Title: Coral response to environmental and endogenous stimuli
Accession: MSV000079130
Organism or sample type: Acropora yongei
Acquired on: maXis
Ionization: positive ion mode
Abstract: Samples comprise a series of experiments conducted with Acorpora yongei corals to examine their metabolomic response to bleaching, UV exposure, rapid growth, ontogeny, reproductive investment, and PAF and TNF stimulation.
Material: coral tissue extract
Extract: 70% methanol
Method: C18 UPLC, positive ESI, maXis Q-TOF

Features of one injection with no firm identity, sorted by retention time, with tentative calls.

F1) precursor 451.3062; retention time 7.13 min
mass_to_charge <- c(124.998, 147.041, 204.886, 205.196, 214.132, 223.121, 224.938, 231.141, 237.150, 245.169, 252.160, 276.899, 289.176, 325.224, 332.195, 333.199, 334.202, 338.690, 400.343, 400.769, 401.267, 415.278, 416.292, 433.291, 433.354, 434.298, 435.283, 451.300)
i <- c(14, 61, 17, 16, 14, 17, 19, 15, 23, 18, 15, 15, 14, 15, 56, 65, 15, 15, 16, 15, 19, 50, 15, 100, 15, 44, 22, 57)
Likely formula C24H44O6 ([M+Na]+, ion C24H44NaO6+). A better scan would help confirm this. Estimated probability 0.73.
Peak assignments: 147.041: C7H8NaO2+; 205.196: C15H25+; 237.150: C14H21O3+; 289.176: C16H26NaO3+; 433.291: C24H42NaO5+ (H2O lost); 451.300: C24H44NaO6+ precursor

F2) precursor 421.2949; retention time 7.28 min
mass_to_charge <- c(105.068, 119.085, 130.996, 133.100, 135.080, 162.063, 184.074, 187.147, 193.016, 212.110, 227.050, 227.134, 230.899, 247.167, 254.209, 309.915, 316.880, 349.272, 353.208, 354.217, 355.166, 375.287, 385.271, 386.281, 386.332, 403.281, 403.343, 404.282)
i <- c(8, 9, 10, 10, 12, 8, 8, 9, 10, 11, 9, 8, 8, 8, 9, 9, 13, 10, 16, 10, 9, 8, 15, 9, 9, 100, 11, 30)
Tentative composition C25H41O5+. Estimated probability 0.54.
Peak assignments: 105.068: C8H9+; 119.085: C9H11+; 130.996: C4H3O5+; 133.100: C10H13+; 135.080: C9H11O+; 187.147: C14H19+; 247.167: C16H23O2+; 349.272: C22H37O3+ (C3H4O2 lost); 375.287: C24H39O3+ (CH2O2 lost); 385.271: C25H37O3+ (2 H2O lost); 403.281: C25H39O4+ (H2O lost)

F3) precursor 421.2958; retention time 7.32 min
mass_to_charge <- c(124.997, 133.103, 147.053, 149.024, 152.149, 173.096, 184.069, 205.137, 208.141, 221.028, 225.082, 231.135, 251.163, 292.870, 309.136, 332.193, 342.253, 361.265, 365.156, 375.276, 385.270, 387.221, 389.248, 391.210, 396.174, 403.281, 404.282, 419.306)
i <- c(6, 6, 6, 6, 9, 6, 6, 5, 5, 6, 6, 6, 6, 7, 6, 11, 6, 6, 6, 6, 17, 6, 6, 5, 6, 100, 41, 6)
Tentative composition C25H41O5+. Estimated probability 0.57.
Peak assignments: 133.103: C10H13+; 149.024: C8H5O3+; 173.096: C12H13O+; 231.135: C15H19O2+; 251.163: C15H23O3+; 385.270: C25H37O3+ (2 H2O lost); 403.281: C25H39O4+ (H2O lost)

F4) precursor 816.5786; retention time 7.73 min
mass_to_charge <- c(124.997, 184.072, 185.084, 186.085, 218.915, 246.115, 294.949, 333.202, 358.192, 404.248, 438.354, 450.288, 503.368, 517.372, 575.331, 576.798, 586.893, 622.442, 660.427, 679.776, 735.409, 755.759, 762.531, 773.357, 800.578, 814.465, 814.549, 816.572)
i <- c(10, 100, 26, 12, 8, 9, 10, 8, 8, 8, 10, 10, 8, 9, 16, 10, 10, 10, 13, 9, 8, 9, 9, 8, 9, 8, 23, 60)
Tentatively the lipid PC 36:3;O2 (C44H82NO10P, [M+H]+). A better scan would help confirm this. Estimated probability 0.68.
Peak assignments: 184.072: C5H15NO4P+; 246.115: C14H16NO3+; 450.288: C25H40NO6+; 503.368: C31H51O5+; 575.331: C29H52O9P+; 622.442: C32H65NO8P+; 660.427: C34H63NO9P+; 762.531: C40H77NO10P+ (C4H6 lost); 816.572: C44H83NO10P+ precursor

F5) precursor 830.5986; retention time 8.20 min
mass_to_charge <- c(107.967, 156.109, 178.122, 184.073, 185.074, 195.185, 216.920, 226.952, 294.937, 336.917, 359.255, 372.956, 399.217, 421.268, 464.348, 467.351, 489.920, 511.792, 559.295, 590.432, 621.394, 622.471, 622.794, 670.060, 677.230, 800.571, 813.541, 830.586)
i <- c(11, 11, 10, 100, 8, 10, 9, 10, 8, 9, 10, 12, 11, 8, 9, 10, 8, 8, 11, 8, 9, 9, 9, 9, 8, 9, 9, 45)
Tentative composition C45H85NO10P+.
Peak assignments: 178.122: C11H16NO+; 184.073: C5H15NO4P+; 359.255: C23H35O3+; 464.348: C24H51NO5P+; 467.351: C24H52O6P+; 622.471: C36H64NO7+; 800.571: C44H83NO9P+ (CH2O lost); 830.586: C45H85NO10P+ precursor

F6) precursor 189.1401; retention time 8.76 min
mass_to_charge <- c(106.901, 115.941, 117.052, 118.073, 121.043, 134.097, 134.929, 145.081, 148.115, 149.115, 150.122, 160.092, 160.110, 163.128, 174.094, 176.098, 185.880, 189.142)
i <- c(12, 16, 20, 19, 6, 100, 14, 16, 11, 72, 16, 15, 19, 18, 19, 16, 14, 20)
Tentative composition C12H17N2+. A better scan would help confirm this. Much of the strong signal is not assigned to this ion.

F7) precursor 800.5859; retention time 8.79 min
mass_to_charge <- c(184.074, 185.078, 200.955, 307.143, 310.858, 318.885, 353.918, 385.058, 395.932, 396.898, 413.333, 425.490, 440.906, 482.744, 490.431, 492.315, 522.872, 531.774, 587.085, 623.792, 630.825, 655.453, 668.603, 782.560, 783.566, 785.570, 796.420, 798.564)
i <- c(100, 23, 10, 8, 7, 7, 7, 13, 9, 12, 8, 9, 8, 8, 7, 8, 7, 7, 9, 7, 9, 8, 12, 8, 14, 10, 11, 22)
Tentatively the lipid PC 36:3;O (C44H82NO9P, [M+H]+). Estimated probability 0.57.
Peak assignments: 307.143: C17H24O3P+; 668.603: C41H83NO3P+; 782.560: C44H81NO8P+ (H2O lost)

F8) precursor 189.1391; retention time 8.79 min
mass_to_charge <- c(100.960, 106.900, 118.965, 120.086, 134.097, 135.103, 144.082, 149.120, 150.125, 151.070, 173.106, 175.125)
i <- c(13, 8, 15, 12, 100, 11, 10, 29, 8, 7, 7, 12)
Likely formula C12H16N2 ([M+H]+, ion C12H17N2+). Estimated probability 0.84.
Peak assignments: 134.097: C9H12N+ (C3H5N lost); 144.082: C10H10N+ (C2H7N lost); 173.106: C11H13N2+ (CH4 lost)

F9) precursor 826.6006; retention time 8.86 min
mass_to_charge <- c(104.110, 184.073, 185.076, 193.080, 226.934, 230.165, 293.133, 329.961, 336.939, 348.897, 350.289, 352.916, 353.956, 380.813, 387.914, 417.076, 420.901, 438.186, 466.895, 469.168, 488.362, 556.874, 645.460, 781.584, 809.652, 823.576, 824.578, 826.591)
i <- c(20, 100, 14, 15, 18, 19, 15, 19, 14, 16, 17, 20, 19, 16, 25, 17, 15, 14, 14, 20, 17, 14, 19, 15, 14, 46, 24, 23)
Tentative composition C46H85NO9P+. A better scan would help confirm this.

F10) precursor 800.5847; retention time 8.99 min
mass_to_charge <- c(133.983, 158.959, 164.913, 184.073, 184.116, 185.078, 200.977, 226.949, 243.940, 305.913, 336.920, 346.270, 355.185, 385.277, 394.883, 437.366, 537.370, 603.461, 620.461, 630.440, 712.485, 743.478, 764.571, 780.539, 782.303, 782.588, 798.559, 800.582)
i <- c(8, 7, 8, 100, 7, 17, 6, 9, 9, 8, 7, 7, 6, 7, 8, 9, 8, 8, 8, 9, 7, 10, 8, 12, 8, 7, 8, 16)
Tentatively the lipid PC O-36:4;O2 (C44H82NO9P, [M+H]+). A better scan would help confirm this. Estimated probability 0.52.
Peak assignments: 184.073: C5H15NO4P+; 537.370: C31H54O5P+; 603.461: C37H63O6+; 620.461: C33H67NO7P+; 712.485: C39H71NO8P+ (C5H12O lost); 800.582: C44H83NO9P+ precursor

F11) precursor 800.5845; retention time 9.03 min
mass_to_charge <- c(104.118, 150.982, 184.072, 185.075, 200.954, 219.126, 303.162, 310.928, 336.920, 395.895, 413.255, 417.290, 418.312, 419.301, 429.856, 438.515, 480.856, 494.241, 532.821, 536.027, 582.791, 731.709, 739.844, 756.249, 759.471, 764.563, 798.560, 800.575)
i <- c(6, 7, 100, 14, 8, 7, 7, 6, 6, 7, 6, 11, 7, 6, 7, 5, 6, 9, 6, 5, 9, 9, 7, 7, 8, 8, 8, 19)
Tentatively the lipid PC 36:3;O (C44H82NO9P, [M+H]+). Estimated probability 0.57.
Peak assignments: 184.072: C5H15NO4P+; 800.575: C44H83NO9P+ precursor

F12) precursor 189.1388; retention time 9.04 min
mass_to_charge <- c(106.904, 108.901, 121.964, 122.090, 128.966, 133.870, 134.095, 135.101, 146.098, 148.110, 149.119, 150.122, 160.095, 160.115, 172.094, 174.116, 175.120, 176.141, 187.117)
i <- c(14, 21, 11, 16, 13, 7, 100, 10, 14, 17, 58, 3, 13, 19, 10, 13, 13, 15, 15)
Composition C12H17N2+; not identified further. A better scan would help confirm this. Estimated probability 0.93.
Peak assignments: 134.095: C9H12N+ (C3H5N lost); 146.098: C10H12N+ (C2H5N lost); 148.110: C10H14N+ (C2H3N lost)

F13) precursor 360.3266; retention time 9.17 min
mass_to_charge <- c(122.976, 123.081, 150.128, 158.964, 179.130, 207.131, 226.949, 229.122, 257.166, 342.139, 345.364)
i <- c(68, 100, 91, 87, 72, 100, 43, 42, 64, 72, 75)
Tentative composition C22H43NNaO+. Another ion of the same compound would help confirm this. Much of the strong signal is not assigned to this ion.

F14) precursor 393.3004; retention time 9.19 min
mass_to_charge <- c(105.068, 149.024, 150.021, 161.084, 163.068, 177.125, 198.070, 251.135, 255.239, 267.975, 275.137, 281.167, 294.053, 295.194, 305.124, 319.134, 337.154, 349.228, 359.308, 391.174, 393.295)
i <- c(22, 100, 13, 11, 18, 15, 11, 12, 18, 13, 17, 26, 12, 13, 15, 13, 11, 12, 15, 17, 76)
Composition C22H42NaO4+; not identified further. A better scan would help confirm this.

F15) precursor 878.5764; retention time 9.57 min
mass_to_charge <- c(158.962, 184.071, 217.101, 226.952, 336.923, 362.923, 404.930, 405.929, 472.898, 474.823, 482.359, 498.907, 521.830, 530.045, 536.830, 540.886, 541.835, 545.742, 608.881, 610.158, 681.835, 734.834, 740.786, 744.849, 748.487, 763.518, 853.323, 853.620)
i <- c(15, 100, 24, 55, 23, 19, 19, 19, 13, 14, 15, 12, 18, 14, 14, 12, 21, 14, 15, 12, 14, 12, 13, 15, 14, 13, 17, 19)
Tentative composition C52H81NO8P+. A better scan would help confirm this. Much of the strong signal is not assigned to this ion.

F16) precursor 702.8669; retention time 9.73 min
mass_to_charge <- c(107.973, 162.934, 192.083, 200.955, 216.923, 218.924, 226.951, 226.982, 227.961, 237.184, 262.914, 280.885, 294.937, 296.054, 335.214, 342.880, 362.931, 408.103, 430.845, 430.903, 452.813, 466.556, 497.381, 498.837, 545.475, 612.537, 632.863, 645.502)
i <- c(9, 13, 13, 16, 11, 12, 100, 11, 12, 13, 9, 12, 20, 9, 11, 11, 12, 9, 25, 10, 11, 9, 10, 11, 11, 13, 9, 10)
Likely salt cluster ion: C7H14O21P2Na9+. A better scan would help confirm this. Estimated probability 0.66.

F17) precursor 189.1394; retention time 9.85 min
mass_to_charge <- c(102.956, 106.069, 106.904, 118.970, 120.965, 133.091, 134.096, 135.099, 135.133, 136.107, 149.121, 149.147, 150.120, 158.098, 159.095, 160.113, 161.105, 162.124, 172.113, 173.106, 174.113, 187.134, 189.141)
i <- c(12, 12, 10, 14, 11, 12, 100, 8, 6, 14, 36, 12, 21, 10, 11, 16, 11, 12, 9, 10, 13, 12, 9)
Tentative composition C12H17N2+. Estimated probability 0.61.
Possible structures for C12H16N2 [M+H]+ (probability): Ipidacrine, Nc1c2c(nc3c1CCC3)CCCC2, p=0.26; other, p=0.74
Peak assignments: 134.096: C9H12N+ (C3H5N lost); 158.098: C11H12N+ (CH5N lost); 160.113: C11H14N+ (CH3N lost); 172.113: C12H14N+ (NH3 lost); 173.106: C11H13N2+ (CH4 lost)

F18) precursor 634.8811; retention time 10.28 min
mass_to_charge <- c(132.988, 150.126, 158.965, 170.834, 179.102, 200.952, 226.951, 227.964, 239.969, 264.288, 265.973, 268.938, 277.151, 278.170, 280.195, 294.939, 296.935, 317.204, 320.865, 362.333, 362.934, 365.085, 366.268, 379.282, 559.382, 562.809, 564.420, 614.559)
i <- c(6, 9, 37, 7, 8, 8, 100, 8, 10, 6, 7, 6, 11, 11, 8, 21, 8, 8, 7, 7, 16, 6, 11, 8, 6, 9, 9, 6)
Reads as inorganic or metal-containing ion. A better scan would help confirm this. Estimated probability 0.73.

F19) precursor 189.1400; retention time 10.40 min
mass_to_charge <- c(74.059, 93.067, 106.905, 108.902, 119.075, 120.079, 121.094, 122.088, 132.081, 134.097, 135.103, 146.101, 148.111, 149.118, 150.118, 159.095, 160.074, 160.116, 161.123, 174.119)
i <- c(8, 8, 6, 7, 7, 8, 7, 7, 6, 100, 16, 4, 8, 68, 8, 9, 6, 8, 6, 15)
Composition C12H17N2+; not identified further. A better scan would help confirm this. Estimated probability 0.97.
Peak assignments: 120.079: C8H10N+ (C4H7N lost); 132.081: C9H10N+ (C3H7N lost); 134.097: C9H12N+ (C3H5N lost); 148.111: C10H14N+ (C2H3N lost)
